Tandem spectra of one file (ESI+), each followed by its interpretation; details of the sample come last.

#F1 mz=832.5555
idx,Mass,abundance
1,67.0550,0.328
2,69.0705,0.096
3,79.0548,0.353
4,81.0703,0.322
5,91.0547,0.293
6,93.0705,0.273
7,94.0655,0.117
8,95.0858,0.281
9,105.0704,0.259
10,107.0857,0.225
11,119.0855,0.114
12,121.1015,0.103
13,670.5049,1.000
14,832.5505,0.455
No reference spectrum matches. Formula: undetermined. Precursor loses C6H10O5 to 670.5049. Fragments with one fitting formula: 121.1015 C9H13+, 119.0855 C9H11+, 107.0857 C8H11+, 105.0704 C8H9+, 95.0858 C7H11+, 94.0655 C6H8N+, 93.0705 C7H9+, 91.0547 C7H7+, 81.0703 C6H9+, 79.0548 C6H7+, 69.0705 C5H9+. Possible markers: 91.0547 (benzyl or tropylium). CE 27.5.

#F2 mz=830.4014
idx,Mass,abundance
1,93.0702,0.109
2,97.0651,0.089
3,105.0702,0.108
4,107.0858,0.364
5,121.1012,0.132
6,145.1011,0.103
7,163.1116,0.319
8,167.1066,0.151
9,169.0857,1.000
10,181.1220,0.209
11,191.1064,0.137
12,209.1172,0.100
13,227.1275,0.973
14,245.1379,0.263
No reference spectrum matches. Formula: undetermined. Fragments with one fitting formula: 163.1116 C11H15O+, 145.1011 C11H13+, 121.1012 C9H13+, 107.0858 C8H11+, 105.0702 C8H9+, 97.0651 C6H9O+, 93.0702 C7H9+. CE 27.5.

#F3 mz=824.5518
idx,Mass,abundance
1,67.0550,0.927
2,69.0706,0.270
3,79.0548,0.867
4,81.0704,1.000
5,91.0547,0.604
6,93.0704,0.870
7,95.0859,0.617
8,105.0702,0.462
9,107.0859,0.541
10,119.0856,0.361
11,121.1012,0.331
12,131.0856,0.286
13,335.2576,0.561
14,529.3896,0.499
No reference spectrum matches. Formula: undetermined. Fragments with one fitting formula: 131.0856 C10H11+, 121.1012 C9H13+, 119.0856 C9H11+, 107.0859 C8H11+, 105.0702 C8H9+, 95.0859 C7H11+, 93.0704 C7H9+, 91.0547 C7H7+, 81.0704 C6H9+, 79.0548 C6H7+. Possible markers: 91.0547 (benzyl or tropylium). CE 27.5.

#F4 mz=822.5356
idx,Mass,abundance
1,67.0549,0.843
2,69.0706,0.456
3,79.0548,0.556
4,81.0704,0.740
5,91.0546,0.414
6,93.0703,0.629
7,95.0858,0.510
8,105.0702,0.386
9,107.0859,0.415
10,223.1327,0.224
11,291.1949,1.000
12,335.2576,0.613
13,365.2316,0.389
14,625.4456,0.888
Likely formula C45H72O12 ([M+NH4]+, ion C45H76NO12+). Estimated probability 0.73. CE 27.5.
Assigned peaks: 67.0549 C5H7+ | 69.0706 C5H9+ | 79.0548 C6H7+ | 81.0704 C6H9+ | 91.0546 C7H7+ | 93.0703 C7H9+ | 95.0858 C7H11+ | 105.0702 C8H9+ | 107.0859 C8H11+ | 223.1327 C13H19O3+ | 291.1949 C18H27O3+ | 335.2576 C21H35O3+ | 365.2316 C21H33O5+ | 625.4456 C39H61O6+

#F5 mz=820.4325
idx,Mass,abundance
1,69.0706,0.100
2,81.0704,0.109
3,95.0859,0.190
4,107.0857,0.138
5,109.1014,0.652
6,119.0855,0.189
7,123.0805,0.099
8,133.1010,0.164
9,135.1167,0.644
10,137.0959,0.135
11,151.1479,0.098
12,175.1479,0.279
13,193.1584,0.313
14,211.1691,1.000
Best ion formula, uncertain: C39H66NO17+. Estimated probability 0.81. CE 27.5.
Assigned peaks: 69.0706 C5H9+ | 81.0704 C6H9+ | 95.0859 C7H11+ | 107.0857 C8H11+ | 109.1014 C8H13+ | 119.0855 C9H11+ | 123.0805 C8H11O+ | 133.1010 C10H13+ | 135.1167 C10H15+ | 137.0959 C9H13O+ | 151.1479 C11H19+ | 175.1479 C13H19+ | 193.1584 C13H21O+ | 211.1691 C13H23O2+

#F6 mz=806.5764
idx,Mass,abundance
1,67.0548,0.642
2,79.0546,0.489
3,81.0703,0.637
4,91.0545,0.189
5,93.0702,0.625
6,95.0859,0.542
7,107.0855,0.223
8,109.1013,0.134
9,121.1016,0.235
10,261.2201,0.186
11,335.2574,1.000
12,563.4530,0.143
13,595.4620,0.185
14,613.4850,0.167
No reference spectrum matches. Formula: undetermined. Fragments with one fitting formula: 121.1016 C9H13+, 109.1013 C8H13+, 107.0855 C8H11+, 95.0859 C7H11+, 93.0702 C7H9+, 91.0545 C7H7+, 81.0703 C6H9+, 79.0546 C6H7+, 67.0548 C5H7+. Possible markers: 91.0545 (benzyl or tropylium). CE 27.5.

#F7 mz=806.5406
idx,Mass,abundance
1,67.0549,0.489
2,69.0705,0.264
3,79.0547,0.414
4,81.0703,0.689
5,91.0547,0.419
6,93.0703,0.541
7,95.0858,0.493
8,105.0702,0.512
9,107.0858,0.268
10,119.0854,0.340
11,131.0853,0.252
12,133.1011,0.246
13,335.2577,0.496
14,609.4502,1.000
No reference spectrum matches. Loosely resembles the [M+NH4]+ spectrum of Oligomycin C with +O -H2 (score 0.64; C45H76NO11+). Formula: undetermined. Fragments with one fitting formula: 133.1011 C10H13+, 131.0853 C10H11+, 119.0854 C9H11+, 107.0858 C8H11+, 105.0702 C8H9+, 95.0858 C7H11+, 93.0703 C7H9+, 91.0547 C7H7+, 81.0703 C6H9+, 79.0547 C6H7+, 69.0705 C5H9+. Possible markers: 91.0547 (benzyl or tropylium). CE 27.5.

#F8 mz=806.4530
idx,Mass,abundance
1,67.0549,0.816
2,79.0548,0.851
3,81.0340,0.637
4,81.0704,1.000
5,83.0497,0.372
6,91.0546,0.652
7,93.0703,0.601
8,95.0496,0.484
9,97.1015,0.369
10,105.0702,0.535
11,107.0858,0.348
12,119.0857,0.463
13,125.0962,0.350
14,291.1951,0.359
Best ion formula, uncertain: C39H68NO16+. Estimated probability 0.77. CE 27.5.
Assigned peaks: 67.0549 C5H7+ | 79.0548 C6H7+ | 81.0340 C5H5O+ | 81.0704 C6H9+ | 83.0497 C5H7O+ | 91.0546 C7H7+ | 93.0703 C7H9+ | 95.0496 C6H7O+ | 97.1015 C7H13+ | 105.0702 C8H9+ | 107.0858 C8H11+ | 119.0857 C9H11+ | 125.0962 C8H13O+ | 291.1951 C18H27O3+

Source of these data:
Species named by the depositors: Illicium henryi
Acquired on: Q Exactive
Study: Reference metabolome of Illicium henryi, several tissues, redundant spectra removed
